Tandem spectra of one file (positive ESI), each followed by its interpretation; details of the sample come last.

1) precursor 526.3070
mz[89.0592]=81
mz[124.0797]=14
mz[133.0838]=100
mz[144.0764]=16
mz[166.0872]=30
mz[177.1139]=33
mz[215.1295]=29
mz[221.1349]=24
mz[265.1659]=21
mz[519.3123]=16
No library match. No formula scored well. Low-mass fragments fit 89.0592 C4H9O2+. Elutes at 228 s.

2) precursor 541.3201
mz[89.0603]=33 [C4H9O2+]
mz[133.0847]=12 [C6H13O3+]
mz[144.0766]=15
mz[177.1128]=12 [C8H17O4+]
mz[188.1038]=20
mz[215.1270]=100 [C11H19O4+]
mz[216.1314]=16
mz[259.1565]=19
mz[303.1779]=10 [C15H27O6+]
mz[523.3090]=20 [C25H47O11+]
Best ion formula, uncertain: C25H49O12+. Elutes at 228 s.
Ranked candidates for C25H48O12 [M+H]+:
  0.17 O=C(O)CCCCCCCC(=O)OCCOCCOCCOCCOCCOCCOCCOCCO (in silico)
  0.83 not listed

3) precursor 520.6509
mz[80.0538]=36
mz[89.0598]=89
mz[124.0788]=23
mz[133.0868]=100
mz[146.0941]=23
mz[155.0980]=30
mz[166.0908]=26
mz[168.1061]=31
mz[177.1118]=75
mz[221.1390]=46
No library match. No formula scored well. Low-mass fragments fit 89.0598 C4H9O2+. Elutes at 228 s.

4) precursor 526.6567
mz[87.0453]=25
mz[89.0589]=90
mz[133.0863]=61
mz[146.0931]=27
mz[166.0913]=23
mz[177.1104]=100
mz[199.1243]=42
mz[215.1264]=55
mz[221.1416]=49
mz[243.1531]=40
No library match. No formula scored well. Low-mass fragments fit 133.0863 C6H13O3+, 89.0589 C4H9O2+. Elutes at 228 s.

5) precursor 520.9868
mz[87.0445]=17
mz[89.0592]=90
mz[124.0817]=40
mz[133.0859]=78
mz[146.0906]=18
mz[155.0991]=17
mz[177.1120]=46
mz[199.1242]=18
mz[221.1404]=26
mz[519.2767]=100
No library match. No formula scored well. Low-mass fragments fit 89.0592 C4H9O2+, 87.0445 C4H7O2+. Elutes at 229 s.

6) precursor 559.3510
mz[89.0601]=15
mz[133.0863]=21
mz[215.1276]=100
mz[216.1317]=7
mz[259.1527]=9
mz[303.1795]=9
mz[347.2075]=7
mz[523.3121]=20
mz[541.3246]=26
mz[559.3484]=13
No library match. No formula scored well. Low-mass fragments fit 133.0863 C6H13O3+, 89.0601 C4H9O2+. Elutes at 230 s.

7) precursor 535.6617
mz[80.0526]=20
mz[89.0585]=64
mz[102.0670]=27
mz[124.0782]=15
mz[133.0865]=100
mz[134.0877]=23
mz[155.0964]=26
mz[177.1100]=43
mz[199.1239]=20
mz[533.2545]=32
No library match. No formula scored well. Low-mass fragments fit 133.0865 C6H13O3+. Elutes at 230 s.

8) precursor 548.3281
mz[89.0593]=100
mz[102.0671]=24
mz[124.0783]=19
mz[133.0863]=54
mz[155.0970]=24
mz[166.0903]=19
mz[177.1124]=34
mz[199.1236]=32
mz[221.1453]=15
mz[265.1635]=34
Best ion formula, uncertain: C23H50NO13+. A better scan would help confirm this. Elutes at 230 s.

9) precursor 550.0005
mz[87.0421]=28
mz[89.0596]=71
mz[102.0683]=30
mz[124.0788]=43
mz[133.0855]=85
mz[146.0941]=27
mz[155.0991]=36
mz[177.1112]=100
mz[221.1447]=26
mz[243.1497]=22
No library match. No formula scored well. Low-mass fragments fit 89.0596 C4H9O2+. Elutes at 231 s.

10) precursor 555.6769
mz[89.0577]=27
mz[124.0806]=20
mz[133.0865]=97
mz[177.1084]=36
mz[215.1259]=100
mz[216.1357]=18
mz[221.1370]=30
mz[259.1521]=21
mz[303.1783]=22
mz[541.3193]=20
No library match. No formula scored well. Low-mass fragments fit 133.0865 C6H13O3+. Elutes at 231 s.

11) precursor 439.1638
mz[180.0795]=15 [C13H10N+]
mz[190.0665]=12
mz[192.0796]=11 [C14H10N+]
mz[207.0912]=100 [C14H11N2+]
mz[208.0929]=9
mz[235.0970]=22 [C14H11N4+]
mz[339.1640]=9
mz[375.1364]=10
mz[403.1436]=29 [C22H20ClN6+]
mz[421.1538]=33 [C22H22ClN6O+]
C22H24ClN6O2+; most likely C22H23ClN6O2 as [M+H]+. No structure assigned. Class: Azoles. Elutes at 232 s.
Ranked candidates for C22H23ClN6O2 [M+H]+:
  0.19 CC(O)CCc1nc(Cl)c(CO)n1Cc1ccc(-c2ccccc2-c2nn[nH]n2)cc1
  0.15 CCCC(O)c1nc(Cl)c(CO)n1Cc1ccc(-c2ccccc2-c2nn[nH]n2)cc1
  0.66 not listed

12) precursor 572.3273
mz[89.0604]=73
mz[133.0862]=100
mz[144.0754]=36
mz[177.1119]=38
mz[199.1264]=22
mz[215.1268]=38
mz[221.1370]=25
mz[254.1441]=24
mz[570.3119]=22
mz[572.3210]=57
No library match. No formula scored well. Low-mass fragments fit 133.0862 C6H13O3+, 89.0604 C4H9O2+. Elutes at 232 s.

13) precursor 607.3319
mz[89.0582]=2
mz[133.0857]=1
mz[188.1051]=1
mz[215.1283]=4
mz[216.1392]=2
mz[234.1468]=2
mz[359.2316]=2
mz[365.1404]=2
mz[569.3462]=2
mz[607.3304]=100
The ion is C29H51O13+. A better scan would help confirm this. Elutes at 233 s.

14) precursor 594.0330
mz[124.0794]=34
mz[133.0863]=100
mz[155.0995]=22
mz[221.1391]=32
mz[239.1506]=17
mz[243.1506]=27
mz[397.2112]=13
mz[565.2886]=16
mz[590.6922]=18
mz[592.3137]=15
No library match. No formula scored well. Low-mass fragments fit 133.0863 C6H13O3+. Elutes at 235 s.

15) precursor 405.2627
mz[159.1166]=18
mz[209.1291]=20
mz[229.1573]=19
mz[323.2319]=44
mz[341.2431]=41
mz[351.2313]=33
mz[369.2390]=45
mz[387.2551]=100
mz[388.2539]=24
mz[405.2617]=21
The ion is C24H37O5+. A better scan would help confirm this. Elutes at 237 s.

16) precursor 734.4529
mz[89.0589]=10 [C4H9O2+]
mz[125.0949]=7 [C8H13O+]
mz[133.0856]=13 [C6H13O3+]
mz[215.1277]=100 [C11H19O4+]
mz[216.1324]=7
mz[259.1518]=18
mz[303.1821]=9
mz[699.4164]=10 [C33H63O15+]
mz[717.4213]=10 [C33H65O16+]
mz[734.4503]=90 [precursor]
C33H68NO16+; most likely C33H64O16 as [M+NH4]+. No structure assigned. Elutes at 238 s.
Ranked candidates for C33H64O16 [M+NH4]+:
  0.19 O=C(O)CCCCCCCC(=O)OCCOCCOCCOCCOCCOCCOCCOCCOCCOCCOCCOCCO (in silico)
  0.81 not listed

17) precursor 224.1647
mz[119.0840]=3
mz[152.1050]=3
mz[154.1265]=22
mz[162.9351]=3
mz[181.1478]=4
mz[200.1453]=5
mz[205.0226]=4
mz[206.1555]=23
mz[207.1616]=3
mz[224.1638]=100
Best ion formula, uncertain: C13H22NO2+. A better scan would help confirm this. Elutes at 239 s.

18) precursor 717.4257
mz[89.0591]=11 [C4H9O2+]
mz[197.1166]=8 [C11H17O3+]
mz[215.1278]=100 [C11H19O4+]
mz[216.1299]=9
mz[259.1517]=12
mz[303.1739]=13 [C22H23O+]
mz[391.2352]=8
mz[699.3654]=8
mz[699.4161]=11 [C33H63O15+]
mz[717.4271]=24 [precursor]
C33H65O16+; most likely C33H64O16 as [M+H]+. No structure assigned. A better scan would help confirm this. Elutes at 239 s.
Ranked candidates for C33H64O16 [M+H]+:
  0.07 O=C(O)CCCCCCCC(=O)OCCOCCOCCOCCOCCOCCOCCOCCOCCOCCOCCOCCO (in silico)
  0.03 O=C(CCCCCCCC(=O)OCCOCCOCCOCCOCCOCCO)OCCOCCOCCOCCOCCOCCO (in silico)
  0.90 not listed

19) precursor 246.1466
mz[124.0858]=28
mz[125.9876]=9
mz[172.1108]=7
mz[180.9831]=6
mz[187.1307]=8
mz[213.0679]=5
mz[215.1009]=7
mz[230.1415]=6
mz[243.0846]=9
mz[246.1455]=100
Best ion formula, uncertain: C13H21NNaO2+. Another ion of the same compound would help confirm this. Elutes at 240 s.

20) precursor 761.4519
mz[87.0422]=7
mz[89.0592]=9 [C4H9O2+]
mz[133.0834]=8
mz[215.1264]=100 [C11H19O4+]
mz[216.1305]=15
mz[303.1806]=12 [C15H27O6+]
mz[347.1989]=10 [C24H27O2+]
mz[567.3365]=7 [C27H51O12+]
mz[572.2473]=7
mz[743.4425]=17 [C35H67O16+]
C35H69O17+; most likely C35H68O17 as [M+H]+. No structure assigned. A better scan would help confirm this. Elutes at 240 s.
Ranked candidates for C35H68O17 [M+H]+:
  0.15 O=C(O)CCCCCCCC(=O)OCCOCCOCCOCCOCCOCCOCCOCCOCCOCCOCCOCCOCCO (in silico)
  0.85 not listed

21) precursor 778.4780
mz[89.0605]=12 [C4H9O2+]
mz[125.0914]=10
mz[133.0854]=21 [C6H13O3+]
mz[215.1276]=100 [C11H19O4+]
mz[216.1294]=11
mz[259.1599]=19
mz[347.2021]=11 [C24H27O2+]
mz[595.3321]=13
mz[761.4611]=11
mz[778.4775]=97 [precursor]
C35H72NO17+; most likely C35H68O17 as [M+NH4]+. No structure assigned. A better scan would help confirm this. Elutes at 242 s.
Ranked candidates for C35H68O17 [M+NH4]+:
  0.18 O=C(O)CCCCCCCC(=O)OCCOCCOCCOCCOCCOCCOCCOCCOCCOCCOCCOCCOCCO (in silico)
  0.82 not listed

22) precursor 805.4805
mz[89.0612]=14
mz[133.0758]=9
mz[178.1205]=9
mz[215.0667]=9
mz[215.1271]=100 [C11H19O4+]
mz[259.1566]=22
mz[347.2066]=10 [C17H31O7+]
mz[486.2944]=11
mz[787.4841]=13
mz[805.4712]=16 [precursor]
Best ion formula, uncertain: C37H73O18+. Another ion of the same compound would help confirm this. Elutes at 242 s.

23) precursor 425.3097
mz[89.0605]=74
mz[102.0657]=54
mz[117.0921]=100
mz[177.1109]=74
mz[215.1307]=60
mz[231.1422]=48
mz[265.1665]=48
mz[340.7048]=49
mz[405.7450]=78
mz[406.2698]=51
Best ion formula, uncertain: C21H45O8+. A better scan would help confirm this. Elutes at 243 s.

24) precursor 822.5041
mz[131.0684]=10
mz[175.0960]=6 [C8H15O4+]
mz[177.8084]=5
mz[215.1278]=52 [C11H19O4+]
mz[216.1284]=7
mz[241.1465]=6 [C16H19NO+•]
mz[259.1569]=5
mz[304.1897]=6 [C18H26NO3+]
mz[347.1879]=5
mz[822.5056]=100 [precursor]
C37H76NO18+; most likely C37H72O18 as [M+NH4]+. No structure assigned. A better scan would help confirm this. Elutes at 243 s.
Ranked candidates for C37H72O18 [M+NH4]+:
  0.16 O=C(O)CCCCCCCC(=O)OCCOCCOCCOCCOCCOCCOCCOCCOCCOCCOCCOCCOCCOCCO (in silico)
  0.84 not listed

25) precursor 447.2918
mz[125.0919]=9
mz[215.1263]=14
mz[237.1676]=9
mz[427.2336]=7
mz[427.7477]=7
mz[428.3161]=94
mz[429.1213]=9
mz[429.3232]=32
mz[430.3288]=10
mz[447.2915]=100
Best ion formula, uncertain: C21H44NaO8+. Another ion of the same compound would help confirm this. Elutes at 244 s.

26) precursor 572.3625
mz[87.0436]=11 [C4H7O2+]
mz[89.0602]=40 [C4H9O2+]
mz[102.0771]=11
mz[133.0853]=39 [C6H13O3+]
mz[168.1063]=11
mz[177.1108]=18 [C8H17O4+]
mz[221.1390]=12 [C10H21O5+]
mz[229.1430]=100 [C12H21O4+]
mz[537.3270]=23 [C26H49O11+]
mz[555.3288]=16
Best ion formula, uncertain: C26H54NO12+. A better scan would help confirm this. Elutes at 244 s.

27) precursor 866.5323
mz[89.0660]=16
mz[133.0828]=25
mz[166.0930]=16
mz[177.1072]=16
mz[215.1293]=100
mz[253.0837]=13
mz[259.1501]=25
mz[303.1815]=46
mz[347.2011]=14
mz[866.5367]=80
The ion is C39H80NO19+. A better scan would help confirm this. Elutes at 244 s.

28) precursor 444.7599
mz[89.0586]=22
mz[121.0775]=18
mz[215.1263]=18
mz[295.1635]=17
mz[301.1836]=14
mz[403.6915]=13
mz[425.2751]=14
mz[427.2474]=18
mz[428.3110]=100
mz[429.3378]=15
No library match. No formula scored well. Low-mass fragments fit 89.0586 C4H9O2+. Elutes at 245 s.

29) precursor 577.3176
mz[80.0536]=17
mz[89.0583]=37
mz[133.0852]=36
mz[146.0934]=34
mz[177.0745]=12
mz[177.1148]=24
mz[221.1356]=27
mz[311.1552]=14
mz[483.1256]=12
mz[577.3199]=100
Best ion formula, uncertain: C28H49O12+. A better scan would help confirm this. Elutes at 245 s.

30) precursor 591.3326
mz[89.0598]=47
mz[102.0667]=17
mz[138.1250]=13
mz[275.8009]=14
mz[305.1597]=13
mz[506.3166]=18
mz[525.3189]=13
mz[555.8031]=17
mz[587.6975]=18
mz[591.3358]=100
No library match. No formula scored well. Low-mass fragments fit 89.0598 C4H9O2+. Elutes at 245 s.

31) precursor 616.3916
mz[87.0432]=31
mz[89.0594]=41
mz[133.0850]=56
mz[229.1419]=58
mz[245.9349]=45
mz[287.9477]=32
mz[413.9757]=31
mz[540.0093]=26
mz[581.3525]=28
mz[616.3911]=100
Best ion formula, uncertain: C28H58NO13+. A better scan would help confirm this. Much of the strong signal is not assigned to this ion. Elutes at 247 s.

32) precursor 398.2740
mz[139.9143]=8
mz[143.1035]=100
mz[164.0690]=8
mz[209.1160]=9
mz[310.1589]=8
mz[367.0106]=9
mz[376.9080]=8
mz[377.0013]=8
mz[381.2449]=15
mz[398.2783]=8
Best ion formula, uncertain: C18H40NO8+. A better scan would help confirm this. Much of the strong signal is not assigned to this ion. Elutes at 248 s.

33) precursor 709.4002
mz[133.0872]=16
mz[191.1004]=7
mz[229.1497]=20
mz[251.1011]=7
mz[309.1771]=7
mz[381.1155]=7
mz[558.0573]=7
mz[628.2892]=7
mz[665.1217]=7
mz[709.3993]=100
Best ion formula, uncertain: C32H62NaO15+. Another ion of the same compound would help confirm this. Elutes at 250 s.

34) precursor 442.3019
mz[89.0580]=9
mz[111.0429]=6 [C6H7O2+]
mz[133.0847]=11 [C6H13O3+]
mz[139.1098]=6
mz[143.1071]=100 [C8H15O2+]
mz[144.1090]=11
mz[422.1789]=8
mz[422.6768]=7
mz[425.2724]=34 [C20H41O9+]
mz[442.3042]=26 [precursor]
[M+NH4]+ of C20H40O9; best candidate, uncertain: CCCCCC(=O)OCCOCCOCCOCCOCCOCCOCCO. A better scan would help confirm this. Elutes at 252 s.
Ranked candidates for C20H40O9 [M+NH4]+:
  0.62 CCCCCC(=O)OCCOCCOCCOCCOCCOCCOCCO
  0.38 not listed

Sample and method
Organism: Homo sapiens
Mass spectrometer: maXis
Study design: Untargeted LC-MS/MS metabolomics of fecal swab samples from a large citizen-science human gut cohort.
Material: feces
Clinical group: unhealthy (not otherwise specified)
Extract: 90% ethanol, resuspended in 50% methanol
Data set: AmericanGut3K dataset
